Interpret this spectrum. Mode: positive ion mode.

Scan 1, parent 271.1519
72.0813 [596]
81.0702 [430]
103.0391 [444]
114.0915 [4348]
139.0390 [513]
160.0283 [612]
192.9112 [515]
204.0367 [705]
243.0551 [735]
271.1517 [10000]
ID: Tentative composition C12H24NaO5+. A better scan would help confirm this. It comes off at 67 s.

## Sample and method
Organism: Homo sapiens
MS platform: Q Exactive
Study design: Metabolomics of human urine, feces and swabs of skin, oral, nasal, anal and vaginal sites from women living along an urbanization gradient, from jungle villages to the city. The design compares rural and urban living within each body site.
Extract: ethanol-water (9:1)
Method: C18 positive ESI, Q Exactive
Clinical group: healthy
Material: vagina
Study: Amerindians UrbanizationGradient
